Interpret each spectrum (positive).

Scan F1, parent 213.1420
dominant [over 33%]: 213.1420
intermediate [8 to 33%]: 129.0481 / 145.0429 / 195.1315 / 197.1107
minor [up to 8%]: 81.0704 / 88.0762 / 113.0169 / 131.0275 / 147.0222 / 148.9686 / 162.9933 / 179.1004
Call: Mass differences fit H2O to 195.1315. No confident formula. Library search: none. Elutes at 9.9 min.

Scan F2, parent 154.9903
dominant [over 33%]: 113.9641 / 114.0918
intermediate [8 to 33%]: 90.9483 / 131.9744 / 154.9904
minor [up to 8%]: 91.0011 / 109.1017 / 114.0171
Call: Reads as iron adduct ion (FeC4H7N2O+). Confidence 0.96. Elutes at 10.0 min.

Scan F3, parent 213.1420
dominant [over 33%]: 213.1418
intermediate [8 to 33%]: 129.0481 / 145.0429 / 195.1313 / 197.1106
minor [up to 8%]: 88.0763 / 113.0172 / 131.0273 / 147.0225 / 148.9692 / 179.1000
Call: Mass differences fit H2O to 195.1313. No confident formula. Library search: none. Elutes at 10.0 min.

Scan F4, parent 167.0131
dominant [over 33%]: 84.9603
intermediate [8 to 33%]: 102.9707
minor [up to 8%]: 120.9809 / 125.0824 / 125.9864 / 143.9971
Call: Likely inorganic or metal-containing ion. Confidence 0.80. Elutes at 10.0 min.

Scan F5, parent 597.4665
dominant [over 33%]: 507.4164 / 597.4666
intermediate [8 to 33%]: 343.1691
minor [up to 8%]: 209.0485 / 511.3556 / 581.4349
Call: Candidate ion formulas, none certain: C34H65N2O4S+, score 0.61. Assuming C34H65N2O4S+: fragments: 581.4349 C33H61N2O4S+, 507.4164 C30H55N2O4+, 343.1691 C16H27N2O4S+. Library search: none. Elutes at 10.1 min.

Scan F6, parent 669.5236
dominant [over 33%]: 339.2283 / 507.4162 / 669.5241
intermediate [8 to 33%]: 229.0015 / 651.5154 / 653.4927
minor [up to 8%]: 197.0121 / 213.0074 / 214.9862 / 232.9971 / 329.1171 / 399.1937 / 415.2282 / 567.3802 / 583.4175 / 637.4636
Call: Mass differences fit H2O to 651.5154. Candidate ion formulas, none certain: C38H73N2O5S+, score 0.15. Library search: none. Elutes at 10.1 min.

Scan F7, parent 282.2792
dominant [over 33%]: 83.0862 [C6H11+] / 97.1017 [C7H13+] / 247.2421 [C18H31+ (loss of H2O + NH3)] / 282.2791 [C18H36NO+ precursor]
intermediate [8 to 33%]: 81.0705 [C6H9+] / 85.1018 [C6H13+] / 93.0704 [C7H9+] / 95.0861 [C7H11+] / 97.0653 [C6H9O+] / 100.0762 [C5H10NO+] / 107.0860 [C8H11+] / 109.1015 [C8H13+] / 111.0808 [C7H11O+] / 111.1172 [C8H15+] / 114.0916 [C6H12NO+] / 121.1014 [C9H13+] / 123.1171 [C9H15+] / 125.0963 [C8H13O+] / 128.1074 [C7H14NO+] / 135.1170 [C10H15+] / 149.1326 [C11H17+] / 163.1482 / 265.2526 [C18H33O+ (loss of NH3)]
minor [up to 8%]: 79.0548 [C6H7+] / 86.0606 [C4H8NO+] / 125.1328 [C9H17+] / 137.1325 [C10H17+] / 139.1120 [C9H15O+] / 142.1228 [C8H16NO+] / 151.1482 [C11H19+] / 153.1273 [C10H17O+] / 156.1384 [C9H18NO+] / 165.1644 [C12H21+] / 170.1542 [C10H20NO+] / 177.1641 / 191.1792
Call: Tentatively the lipid FA 18:1 amide (C18H35NO, [M+H]+). Confidence 0.52. Elutes at 10.3 min.

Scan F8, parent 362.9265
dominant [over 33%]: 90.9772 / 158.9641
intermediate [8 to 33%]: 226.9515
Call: Likely inorganic or metal-containing ion. Confidence 0.80. Elutes at 10.4 min.

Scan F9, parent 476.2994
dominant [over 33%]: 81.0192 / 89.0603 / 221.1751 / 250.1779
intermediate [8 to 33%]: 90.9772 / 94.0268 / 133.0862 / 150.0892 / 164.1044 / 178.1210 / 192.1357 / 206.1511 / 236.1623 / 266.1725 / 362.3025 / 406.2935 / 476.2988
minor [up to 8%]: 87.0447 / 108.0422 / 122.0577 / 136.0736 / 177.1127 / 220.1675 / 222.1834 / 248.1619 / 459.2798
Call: No confident formula. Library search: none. Elutes at 10.4 min.

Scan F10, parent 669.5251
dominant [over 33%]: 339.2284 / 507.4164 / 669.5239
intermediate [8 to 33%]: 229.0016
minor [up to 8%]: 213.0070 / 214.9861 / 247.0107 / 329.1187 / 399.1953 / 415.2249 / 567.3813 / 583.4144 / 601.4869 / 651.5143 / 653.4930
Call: Tentative composition C34H73N2O10+. Another ion of the same compound would help confirm this. Elutes at 10.5 min.

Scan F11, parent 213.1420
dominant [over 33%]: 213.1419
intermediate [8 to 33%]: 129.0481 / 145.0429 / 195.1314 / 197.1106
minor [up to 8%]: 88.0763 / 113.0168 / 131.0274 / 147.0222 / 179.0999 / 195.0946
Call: Mass differences fit H2O to 195.1314. No confident formula. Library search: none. Elutes at 10.5 min.

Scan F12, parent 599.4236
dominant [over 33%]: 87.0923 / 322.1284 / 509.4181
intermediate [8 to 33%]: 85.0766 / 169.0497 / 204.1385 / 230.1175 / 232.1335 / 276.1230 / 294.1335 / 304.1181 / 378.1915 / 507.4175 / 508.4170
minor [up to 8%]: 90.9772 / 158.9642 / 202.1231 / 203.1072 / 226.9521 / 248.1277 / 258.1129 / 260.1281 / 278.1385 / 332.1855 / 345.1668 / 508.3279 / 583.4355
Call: No confident formula. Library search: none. Elutes at 10.5 min.

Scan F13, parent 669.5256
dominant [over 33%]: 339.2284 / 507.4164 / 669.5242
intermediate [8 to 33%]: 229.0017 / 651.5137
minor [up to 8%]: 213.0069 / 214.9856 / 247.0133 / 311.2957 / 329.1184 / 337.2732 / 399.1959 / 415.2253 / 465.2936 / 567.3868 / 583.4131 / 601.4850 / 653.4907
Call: Tentative composition C34H73N2O10+. Another ion of the same compound would help confirm this. Elutes at 10.6 min.

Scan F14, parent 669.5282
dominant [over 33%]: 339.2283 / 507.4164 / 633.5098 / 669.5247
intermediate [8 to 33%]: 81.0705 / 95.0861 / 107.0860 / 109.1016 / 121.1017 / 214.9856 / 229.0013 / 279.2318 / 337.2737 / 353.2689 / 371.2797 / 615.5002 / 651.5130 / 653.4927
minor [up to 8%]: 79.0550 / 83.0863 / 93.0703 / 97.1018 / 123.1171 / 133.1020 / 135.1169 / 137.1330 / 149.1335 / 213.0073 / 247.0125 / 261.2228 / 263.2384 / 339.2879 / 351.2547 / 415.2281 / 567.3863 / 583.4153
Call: Mass differences fit 2 H2O to 633.5098. No confident formula. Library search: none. Elutes at 10.6 min.

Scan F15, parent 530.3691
dominant [over 33%]: 163.0754 [C10H11O2+] / 181.0497 [C9H9O4+] / 207.0654 [C11H11O4+] / 209.0809 [C11H13O4+] / 235.0602 [C12H11O5+] / 253.0708 [C12H13O6+] / 309.1331
intermediate [8 to 33%]: 135.0805 [C9H11O+] / 153.0547 [C8H9O3+] / 161.0598 [C10H9O2+] / 179.0704 [C10H11O3+] / 181.0856 [C10H13O3+] / 191.0703 [C11H11O3+] / 225.0760 [C11H13O5+] / 263.1282 [C15H19O4+] / 439.2713
minor [up to 8%]: 90.9772 / 133.0651 [C9H9O+] / 158.9644 / 170.1169 / 176.9725 / 189.0546 [C11H9O3+] / 226.9518 / 235.1340 / 271.0823 / 281.1385 [C15H21O5+] / 291.1234 / 383.2047
Call: Likely formula C28H48O8 ([M+NH4]+, ion C28H52NO8+). Confidence 0.88. Elutes at 10.7 min.

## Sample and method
Organism or sample type: Mus musculus
MS platform: Q Exactive
Preparation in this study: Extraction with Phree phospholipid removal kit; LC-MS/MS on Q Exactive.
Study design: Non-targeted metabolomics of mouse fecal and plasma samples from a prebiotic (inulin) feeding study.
Extract: Phree phospholipid removal kit
Treatment: inulin prebiotic
Material: plasma
Study: Plasma and Fecal Samples
